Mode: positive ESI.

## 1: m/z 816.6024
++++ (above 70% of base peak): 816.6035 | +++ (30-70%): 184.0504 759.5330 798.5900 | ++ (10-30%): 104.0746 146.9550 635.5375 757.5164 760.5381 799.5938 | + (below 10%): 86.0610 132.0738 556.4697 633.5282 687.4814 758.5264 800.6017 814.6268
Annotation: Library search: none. No confident formula. Mass differences fit H2O to 798.5900. Retention 9.0 min.

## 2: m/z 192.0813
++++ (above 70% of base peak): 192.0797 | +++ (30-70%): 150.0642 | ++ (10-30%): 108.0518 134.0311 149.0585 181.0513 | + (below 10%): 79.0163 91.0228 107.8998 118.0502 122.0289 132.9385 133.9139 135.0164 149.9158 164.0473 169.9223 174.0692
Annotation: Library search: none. No confident formula. Mass differences fit H2O to 174.0692. Retention 0.5 min.

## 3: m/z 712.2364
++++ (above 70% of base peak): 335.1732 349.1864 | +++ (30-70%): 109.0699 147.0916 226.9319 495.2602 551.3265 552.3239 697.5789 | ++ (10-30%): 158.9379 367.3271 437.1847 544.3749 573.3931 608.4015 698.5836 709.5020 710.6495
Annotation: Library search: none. No confident formula. Low-mass fragments fit 147.0916 C9H11N2+. Retention 11.5 min.

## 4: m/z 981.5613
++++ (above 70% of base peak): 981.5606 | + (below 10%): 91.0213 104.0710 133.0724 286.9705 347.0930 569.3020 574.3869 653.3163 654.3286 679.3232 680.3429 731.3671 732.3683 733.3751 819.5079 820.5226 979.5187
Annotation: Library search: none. No confident formula. Mass differences fit C6H10O5 to 819.5079. Low-mass fragments fit 104.0710 C4H10NO2+. Retention 8.3 min.

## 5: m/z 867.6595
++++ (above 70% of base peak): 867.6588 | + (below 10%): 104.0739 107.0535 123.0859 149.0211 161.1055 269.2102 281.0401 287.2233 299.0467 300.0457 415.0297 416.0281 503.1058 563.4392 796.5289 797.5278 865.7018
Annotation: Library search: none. No confident formula. Retention 11.1 min.

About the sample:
Species: Sarcophyton glaucum
Acquired on: maXis
This injection: extract: dichloromethane-methanol (1:1); material: soft coral tissue, dried; genotype: clade F; latitude and longitude as deposited: 7.08 N, 134.26 E; method: C18 reverse phase, ESI positive, maXis
Title: Sarcophyton coral samples from Palau
